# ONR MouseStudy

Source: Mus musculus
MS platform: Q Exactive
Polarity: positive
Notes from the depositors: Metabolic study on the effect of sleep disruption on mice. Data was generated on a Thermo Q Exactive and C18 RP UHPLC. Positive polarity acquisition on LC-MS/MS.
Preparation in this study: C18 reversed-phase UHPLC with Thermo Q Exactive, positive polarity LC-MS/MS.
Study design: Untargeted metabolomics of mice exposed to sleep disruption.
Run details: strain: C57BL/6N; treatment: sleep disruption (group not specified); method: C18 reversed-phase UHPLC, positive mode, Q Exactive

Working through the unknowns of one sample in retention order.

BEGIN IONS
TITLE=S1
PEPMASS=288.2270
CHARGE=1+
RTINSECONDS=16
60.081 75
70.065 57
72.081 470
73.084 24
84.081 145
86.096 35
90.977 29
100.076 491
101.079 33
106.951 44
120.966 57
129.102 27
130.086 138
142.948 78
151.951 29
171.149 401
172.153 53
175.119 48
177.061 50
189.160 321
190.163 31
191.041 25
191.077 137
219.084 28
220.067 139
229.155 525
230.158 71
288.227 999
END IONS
Best ion formula, uncertain: C14H30N3O3+. Confidence 0.58.
Fragment ions: m/z 60.081 C3H10N+; m/z 70.065 C4H8N+; m/z 72.081 C4H10N+; m/z 84.081 C5H10N+; m/z 86.096 C5H12N+; m/z 100.076 C5H10NO+; m/z 129.102 C6H13N2O+; m/z 130.086 C6H12NO2+; m/z 171.149 C9H19N2O+; m/z 189.160 C9H21N2O2+ loss of C5H9NO; m/z 229.155 C11H21N2O3+ loss of C3H9N; m/z 288.227 precursor

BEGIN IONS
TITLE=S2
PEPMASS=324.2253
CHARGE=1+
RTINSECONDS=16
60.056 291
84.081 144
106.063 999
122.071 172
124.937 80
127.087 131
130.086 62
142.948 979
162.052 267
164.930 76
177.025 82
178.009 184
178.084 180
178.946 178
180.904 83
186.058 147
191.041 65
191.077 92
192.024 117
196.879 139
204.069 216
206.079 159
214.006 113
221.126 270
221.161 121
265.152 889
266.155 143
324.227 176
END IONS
Neutral losses: C3H9N to 265.152. By mass alone: 84.081 C5H10N+.

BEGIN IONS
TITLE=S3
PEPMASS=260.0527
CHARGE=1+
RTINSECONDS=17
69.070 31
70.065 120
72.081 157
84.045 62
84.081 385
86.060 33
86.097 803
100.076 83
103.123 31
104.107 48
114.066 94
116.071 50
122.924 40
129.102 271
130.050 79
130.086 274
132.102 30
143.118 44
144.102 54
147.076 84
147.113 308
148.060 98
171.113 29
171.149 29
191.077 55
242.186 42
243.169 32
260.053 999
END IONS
[M+K]+ of C8H15NO6; a weak lead is N-acetylglucosamine, CC(=O)NC1C(O)OC(CO)C(O)C1O or something close to it. Another ion of the same compound would help confirm this. Confidence 0.58.
Fragment ions: m/z 70.065 C4H8N+; m/z 72.081 C4H10N+; m/z 84.045 C4H6NO+; m/z 84.081 C5H10N+; m/z 86.060 C4H8NO+; m/z 86.097 C5H12N+; m/z 100.076 C5H10NO+; m/z 104.107 C5H14NO+; m/z 116.071 C5H10NO2+; m/z 130.050 C5H8NO3+; m/z 130.086 C6H12NO2+; m/z 148.060 C5H10NO4+; m/z 260.053 precursor

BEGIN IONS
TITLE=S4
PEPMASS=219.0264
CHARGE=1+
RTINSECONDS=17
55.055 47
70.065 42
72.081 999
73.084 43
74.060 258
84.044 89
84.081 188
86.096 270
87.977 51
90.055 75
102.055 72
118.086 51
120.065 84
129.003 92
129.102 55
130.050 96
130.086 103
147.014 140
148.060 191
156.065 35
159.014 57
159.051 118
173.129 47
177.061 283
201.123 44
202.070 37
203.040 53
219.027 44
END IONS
By mass alone: 130.050 C5H8NO3+, 102.055 C4H8NO2+, 90.055 C3H8NO2+, 84.044 C4H6NO+, 74.060 C3H8NO+.

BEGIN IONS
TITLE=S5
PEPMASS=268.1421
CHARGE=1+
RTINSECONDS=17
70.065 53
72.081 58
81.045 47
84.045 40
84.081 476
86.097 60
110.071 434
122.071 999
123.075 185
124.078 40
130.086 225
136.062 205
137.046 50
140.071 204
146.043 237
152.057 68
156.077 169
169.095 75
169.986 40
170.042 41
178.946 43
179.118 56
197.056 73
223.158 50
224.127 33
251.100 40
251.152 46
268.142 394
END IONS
Best ion formula, uncertain: C11H18N5O3+. A better scan would help confirm this. Confidence 0.78.
Fragment ions: m/z 70.065 C4H8N+; m/z 72.081 C4H10N+; m/z 81.045 C4H5N2+; m/z 84.081 C5H10N+; m/z 86.097 C5H12N+; m/z 110.071 C5H8N3+; m/z 122.071 C6H8N3+; m/z 130.086 C6H12NO2+; m/z 136.062 C5H6N5+; m/z 137.046 C5H5N4O+; m/z 140.071 C7H10NO2+; m/z 152.057 C5H6N5O+; m/z 156.077 C6H10N3O2+; m/z 179.118 C10H15N2O+ loss of CH3N3O2; m/z 268.142 precursor

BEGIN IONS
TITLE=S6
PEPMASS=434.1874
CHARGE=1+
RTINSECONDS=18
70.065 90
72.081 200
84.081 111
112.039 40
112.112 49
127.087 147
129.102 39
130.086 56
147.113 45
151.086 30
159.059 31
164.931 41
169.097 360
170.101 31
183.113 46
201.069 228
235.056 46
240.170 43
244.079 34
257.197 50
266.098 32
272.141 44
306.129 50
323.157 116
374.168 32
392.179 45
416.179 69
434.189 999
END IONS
Ion C17H32N5O4S2+, likely [M+H]+ of C17H31N5O4S2; structure open. Likely class: Carboxylic acids and derivatives. Confidence 0.85.
Fragment ions: m/z 70.065 C4H8N+; m/z 72.081 C4H10N+; m/z 84.081 C5H10N+; m/z 112.039 C5H6NO2+; m/z 112.112 C7H14N+; m/z 127.087 C6H11N2O+; m/z 129.102 C6H13N2O+; m/z 130.086 C6H12NO2+; m/z 147.113 C6H15N2O2+; m/z 151.086 C8H11N2O+; m/z 159.059 C6H11N2OS+; m/z 164.931 C3HO4S2+; m/z 169.097 C8H13N2O2+; m/z 183.113 C9H15N2O2+; m/z 240.170 C12H22N3O2+; m/z 257.197 C12H25N4O2+; m/z 266.098 C9H20N3O2S2+; m/z 272.141 C12H22N3O2S+; m/z 306.129 C12H24N3O2S2+; m/z 323.157 C12H27N4O2S2+; m/z 374.168 C15H28N5O2S2+ loss of C2H4O2; m/z 392.179 C15H30N5O3S2+ loss of C2H2O; m/z 416.179 C17H30N5O3S2+ loss of H2O; m/z 434.189 precursor

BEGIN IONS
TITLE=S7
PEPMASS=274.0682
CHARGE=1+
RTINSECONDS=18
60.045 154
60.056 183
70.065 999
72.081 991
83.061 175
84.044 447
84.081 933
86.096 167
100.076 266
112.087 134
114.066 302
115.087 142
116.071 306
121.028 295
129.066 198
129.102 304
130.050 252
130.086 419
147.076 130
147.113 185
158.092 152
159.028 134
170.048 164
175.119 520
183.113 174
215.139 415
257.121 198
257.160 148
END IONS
Best ion formula, uncertain: C9H17KNO6+. Another ion of the same compound would help confirm this. Confidence 0.59.
Fragment ions: m/z 60.045 C2H6NO+; m/z 70.065 C4H8N+; m/z 72.081 C4H10N+; m/z 84.044 C4H6NO+; m/z 84.081 C5H10N+; m/z 86.096 C5H12N+; m/z 100.076 C5H10NO+; m/z 116.071 C5H10NO2+; m/z 121.028 C7H5O2+; m/z 130.050 C5H8NO3+; m/z 130.086 C6H12NO2+

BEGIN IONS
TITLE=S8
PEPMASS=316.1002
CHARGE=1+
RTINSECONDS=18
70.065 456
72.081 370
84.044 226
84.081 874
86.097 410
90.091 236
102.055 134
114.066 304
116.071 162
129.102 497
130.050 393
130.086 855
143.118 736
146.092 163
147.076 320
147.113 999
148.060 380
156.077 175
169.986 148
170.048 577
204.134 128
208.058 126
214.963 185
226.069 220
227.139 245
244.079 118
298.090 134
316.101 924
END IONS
Best ion formula, uncertain: C11H19NNaO8+. The call may need more than this one scan. Confidence 0.57.
Fragment ions: m/z 70.065 C4H8N+; m/z 72.081 C4H10N+; m/z 84.044 C4H6NO+; m/z 84.081 C5H10N+; m/z 86.097 C5H12N+; m/z 90.091 C4H12NO+; m/z 102.055 C4H8NO2+; m/z 116.071 C5H10NO2+; m/z 130.050 C5H8NO3+; m/z 130.086 C6H12NO2+; m/z 148.060 C5H10NO4+; m/z 208.058 C8H11NNaO4+; m/z 226.069 C8H13NNaO5+ loss of C3H6O3; m/z 244.079 C8H15NNaO6+ loss of C3H4O2; m/z 298.090 C11H17NNaO7+ loss of H2O; m/z 316.101 precursor
Possible structures for C11H19NO8 [M+Na]+ (probability): 0.24 N-Acetylmuramic Acid, CC(=O)NC1C(O)OC(CO)C(O)C1OC(C)C(=O)O; 0.76 something else
